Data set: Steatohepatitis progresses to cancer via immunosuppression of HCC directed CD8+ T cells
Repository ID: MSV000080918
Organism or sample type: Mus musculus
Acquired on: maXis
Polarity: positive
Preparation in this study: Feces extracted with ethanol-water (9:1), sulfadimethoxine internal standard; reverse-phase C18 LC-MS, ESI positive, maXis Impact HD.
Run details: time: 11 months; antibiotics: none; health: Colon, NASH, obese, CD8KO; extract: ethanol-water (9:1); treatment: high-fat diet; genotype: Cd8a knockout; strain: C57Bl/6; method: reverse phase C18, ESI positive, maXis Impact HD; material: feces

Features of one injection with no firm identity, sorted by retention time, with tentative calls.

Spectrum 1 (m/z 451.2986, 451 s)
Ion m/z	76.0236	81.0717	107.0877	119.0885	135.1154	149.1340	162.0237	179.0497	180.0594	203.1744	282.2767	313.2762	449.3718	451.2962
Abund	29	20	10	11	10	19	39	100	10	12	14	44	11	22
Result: Best ion formula, uncertain: C25H43N2O3S+. A better scan would help confirm this. Confidence 0.68.

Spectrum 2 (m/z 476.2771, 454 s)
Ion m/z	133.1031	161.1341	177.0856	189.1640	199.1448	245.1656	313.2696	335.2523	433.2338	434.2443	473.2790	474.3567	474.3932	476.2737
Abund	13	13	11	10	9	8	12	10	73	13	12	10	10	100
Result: Tentatively the lipid LPE 16:0 (C21H44NO7P, [M+Na]+). A better scan would help confirm this. Confidence 0.69.

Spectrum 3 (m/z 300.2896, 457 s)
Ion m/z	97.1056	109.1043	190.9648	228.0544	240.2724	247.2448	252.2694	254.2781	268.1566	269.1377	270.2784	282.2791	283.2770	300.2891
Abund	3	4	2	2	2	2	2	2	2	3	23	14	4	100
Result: Likely formula C18H37NO2 ([M+H]+, ion C18H38NO2+).

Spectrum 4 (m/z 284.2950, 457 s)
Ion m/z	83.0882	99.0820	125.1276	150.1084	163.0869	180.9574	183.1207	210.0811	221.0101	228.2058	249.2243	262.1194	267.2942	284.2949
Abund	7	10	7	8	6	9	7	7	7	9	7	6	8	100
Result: Best ion formula, uncertain: C18H38NO+.

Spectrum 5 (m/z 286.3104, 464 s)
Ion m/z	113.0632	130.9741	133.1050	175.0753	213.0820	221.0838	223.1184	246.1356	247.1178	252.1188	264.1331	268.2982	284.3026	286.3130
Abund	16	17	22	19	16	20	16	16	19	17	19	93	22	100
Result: Best ion formula, uncertain: C18H40NO+. Some main peaks are unassigned, so the spectrum may be mixed.

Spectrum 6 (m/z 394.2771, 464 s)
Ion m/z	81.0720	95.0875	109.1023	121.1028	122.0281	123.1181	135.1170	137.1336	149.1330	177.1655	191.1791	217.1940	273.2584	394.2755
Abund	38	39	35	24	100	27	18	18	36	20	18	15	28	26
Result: Tentatively S-geranylgeranyl-cysteine, CC(C)=CCCC(C)=CCCC(C)=CCCC(C)=CCSCC(N)C(=O)O (C23H39NO2S, [M+H]+). Class: Prenol lipids. Confidence 0.56.
Ranked candidates for C23H39NO2S [M+H]+: S-geranylgeranyl-cysteine, CC(C)=CCCC(C)=CCCC(C)=CCCC(C)=CCSCC(N)C(=O)O, p=0.56; CC(C)=CCCC(C)=CCC(C=C(C)CCC=C(C)C)SCC(N)C(=O)O, p=0.06; CC(C)=CCCC(C)=CCCC(C)=CCCC(C)=CCNC(CS)C(=O)O, p=0.05; CC(C)=CCCC(C)=CCCC(C)=CCCC(C)=CCOC(=O)C(N)CS, p=0.03; something else, p=0.30

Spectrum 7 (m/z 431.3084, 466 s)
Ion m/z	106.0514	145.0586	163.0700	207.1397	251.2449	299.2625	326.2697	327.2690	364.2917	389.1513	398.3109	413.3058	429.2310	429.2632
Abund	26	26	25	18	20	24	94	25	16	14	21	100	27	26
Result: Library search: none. No formula scored well. Precursor loses C6H12O6 to 251.2449.

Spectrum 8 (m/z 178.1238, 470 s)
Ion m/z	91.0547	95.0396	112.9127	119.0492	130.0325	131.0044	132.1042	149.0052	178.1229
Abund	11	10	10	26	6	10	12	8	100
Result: Best ion formula, uncertain: C11H16NO+. A better scan would help confirm this.

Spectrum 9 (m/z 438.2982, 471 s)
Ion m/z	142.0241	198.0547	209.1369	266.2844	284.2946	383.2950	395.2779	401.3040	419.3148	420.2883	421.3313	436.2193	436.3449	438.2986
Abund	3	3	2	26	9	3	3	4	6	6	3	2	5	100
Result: Tentatively the lipid LPE O-16:1 (C21H44NO6P, [M+H]+). Confidence 0.58.

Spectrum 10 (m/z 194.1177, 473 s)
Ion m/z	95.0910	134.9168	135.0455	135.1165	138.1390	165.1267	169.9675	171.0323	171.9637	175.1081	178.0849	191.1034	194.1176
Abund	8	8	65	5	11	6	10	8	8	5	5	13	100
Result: Best ion formula, uncertain: C11H16NO2+.

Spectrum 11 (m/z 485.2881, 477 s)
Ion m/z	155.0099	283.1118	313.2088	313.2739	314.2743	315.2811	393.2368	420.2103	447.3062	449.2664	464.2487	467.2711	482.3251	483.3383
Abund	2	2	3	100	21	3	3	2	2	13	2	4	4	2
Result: Likely the lipid LPG 16:0 (C22H45O9P, [M+H]+). Confidence 0.88.

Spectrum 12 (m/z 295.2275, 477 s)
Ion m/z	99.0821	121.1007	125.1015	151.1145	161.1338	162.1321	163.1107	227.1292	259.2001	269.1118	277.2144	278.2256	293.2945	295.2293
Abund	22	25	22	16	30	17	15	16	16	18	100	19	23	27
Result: Best ion formula, uncertain: C18H31O3+. Some main peaks are unassigned, so the spectrum may be mixed.

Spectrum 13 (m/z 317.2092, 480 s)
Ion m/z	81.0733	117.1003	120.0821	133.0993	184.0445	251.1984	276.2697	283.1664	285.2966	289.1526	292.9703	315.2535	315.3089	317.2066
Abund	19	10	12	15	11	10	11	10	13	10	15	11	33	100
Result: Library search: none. No formula scored well.

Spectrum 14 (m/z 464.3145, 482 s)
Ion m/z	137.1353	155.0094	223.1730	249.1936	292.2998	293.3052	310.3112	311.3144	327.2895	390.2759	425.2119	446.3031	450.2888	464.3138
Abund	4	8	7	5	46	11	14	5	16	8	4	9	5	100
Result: Tentatively the lipid LPE O-18:2 (C23H46NO6P, [M+H]+). Confidence 0.65.

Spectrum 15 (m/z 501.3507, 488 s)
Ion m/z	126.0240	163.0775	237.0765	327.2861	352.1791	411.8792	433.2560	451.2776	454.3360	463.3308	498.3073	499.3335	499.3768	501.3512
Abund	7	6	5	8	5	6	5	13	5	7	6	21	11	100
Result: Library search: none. No formula scored well.

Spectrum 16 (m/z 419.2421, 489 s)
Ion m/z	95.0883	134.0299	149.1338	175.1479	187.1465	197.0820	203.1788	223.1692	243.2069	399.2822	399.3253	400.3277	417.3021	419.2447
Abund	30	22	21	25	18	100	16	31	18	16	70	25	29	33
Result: Best ion formula, uncertain: C24H35O6+. A better scan would help confirm this. Some main peaks are unassigned, so the spectrum may be mixed.

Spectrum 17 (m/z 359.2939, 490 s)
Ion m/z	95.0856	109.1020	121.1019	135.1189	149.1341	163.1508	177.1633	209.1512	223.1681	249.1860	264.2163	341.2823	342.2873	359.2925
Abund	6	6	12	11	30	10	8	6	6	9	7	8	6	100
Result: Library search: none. No formula scored well. By mass alone: 149.1341 C11H17+, 121.1019 C9H13+, 109.1020 C8H13+, 95.0856 C7H11+.

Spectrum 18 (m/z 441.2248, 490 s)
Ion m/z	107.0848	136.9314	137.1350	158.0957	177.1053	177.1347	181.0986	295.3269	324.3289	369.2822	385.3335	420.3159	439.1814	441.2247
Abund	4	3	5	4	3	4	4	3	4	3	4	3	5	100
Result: Best ion formula, uncertain: C24H34NaO6+. A better scan would help confirm this.

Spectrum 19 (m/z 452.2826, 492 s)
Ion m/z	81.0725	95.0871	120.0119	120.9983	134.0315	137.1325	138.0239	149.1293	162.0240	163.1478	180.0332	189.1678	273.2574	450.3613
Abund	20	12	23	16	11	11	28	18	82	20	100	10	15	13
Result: Best ion formula, uncertain: C25H42NO4S+. A better scan would help confirm this.

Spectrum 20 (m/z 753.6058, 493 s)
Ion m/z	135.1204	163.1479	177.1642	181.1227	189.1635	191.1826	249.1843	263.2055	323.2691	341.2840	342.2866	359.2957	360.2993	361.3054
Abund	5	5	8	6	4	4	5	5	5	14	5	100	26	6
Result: The ion is C48H81O6+. A better scan would help confirm this. Confidence 0.97.

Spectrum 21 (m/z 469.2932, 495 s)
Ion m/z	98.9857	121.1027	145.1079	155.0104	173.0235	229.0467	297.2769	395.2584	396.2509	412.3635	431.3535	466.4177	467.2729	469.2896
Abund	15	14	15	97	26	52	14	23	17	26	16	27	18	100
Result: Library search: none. No formula scored well. By mass alone: 121.1027 C9H13+.

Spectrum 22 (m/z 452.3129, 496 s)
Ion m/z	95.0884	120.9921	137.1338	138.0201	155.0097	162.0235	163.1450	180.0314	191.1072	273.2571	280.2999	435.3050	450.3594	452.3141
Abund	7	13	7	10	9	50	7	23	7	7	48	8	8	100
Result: Best ion formula, uncertain: C22H47NO6P+. A better scan would help confirm this. Confidence 0.81.

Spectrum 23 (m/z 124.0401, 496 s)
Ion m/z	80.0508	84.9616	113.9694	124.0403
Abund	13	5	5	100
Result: Likely formula C6H5NO2 ([M+H]+, ion C6H6NO2+). Class: Pyridines and derivatives. Confidence 0.81.
Ranked candidates for C6H5NO2 [M+H]+: nicotinic acid, O=C(O)c1cccnc1, p=0.34; Isonicotinic acid, O=C(O)c1ccncc1, p=0.12; something else, p=0.54

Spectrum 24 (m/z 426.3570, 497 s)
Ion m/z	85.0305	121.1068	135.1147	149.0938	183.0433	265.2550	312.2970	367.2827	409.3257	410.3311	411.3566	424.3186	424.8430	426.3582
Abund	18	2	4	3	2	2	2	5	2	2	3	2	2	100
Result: Best ion formula, uncertain: C25H48NO4+.

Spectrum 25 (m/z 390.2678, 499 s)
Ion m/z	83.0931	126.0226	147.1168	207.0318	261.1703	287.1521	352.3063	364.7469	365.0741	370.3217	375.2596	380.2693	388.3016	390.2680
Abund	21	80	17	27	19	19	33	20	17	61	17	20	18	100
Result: Best ion formula, uncertain: C20H40NO4S+. Some main peaks are unassigned, so the spectrum may be mixed.

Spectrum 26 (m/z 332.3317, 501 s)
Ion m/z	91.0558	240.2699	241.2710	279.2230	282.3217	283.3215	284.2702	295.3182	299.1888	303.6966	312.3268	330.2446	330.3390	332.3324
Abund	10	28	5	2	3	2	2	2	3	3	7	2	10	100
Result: Tentatively Benzyl-dimethyl-tetradecylammonium, CCCCCCCCCCCCCC[N+](C)(C)Cc1ccccc1 or a related isomer (C23H42N, [M]+).

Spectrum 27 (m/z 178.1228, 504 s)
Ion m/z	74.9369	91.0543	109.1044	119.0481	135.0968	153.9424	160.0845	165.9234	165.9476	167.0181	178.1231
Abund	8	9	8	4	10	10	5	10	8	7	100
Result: Best ion formula, uncertain: C11H16NO+.

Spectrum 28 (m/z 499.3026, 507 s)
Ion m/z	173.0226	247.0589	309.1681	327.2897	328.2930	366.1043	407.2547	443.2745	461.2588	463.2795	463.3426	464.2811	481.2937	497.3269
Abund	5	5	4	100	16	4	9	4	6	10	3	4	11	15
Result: Likely the lipid LPG 17:0 (C23H47O9P, [M+H]+). Confidence 0.75.

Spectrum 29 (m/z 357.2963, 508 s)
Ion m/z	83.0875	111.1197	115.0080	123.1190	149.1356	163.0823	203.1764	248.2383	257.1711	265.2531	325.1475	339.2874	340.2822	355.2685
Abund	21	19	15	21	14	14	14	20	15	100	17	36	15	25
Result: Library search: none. No formula scored well. Precursor loses H2O to 339.2874.
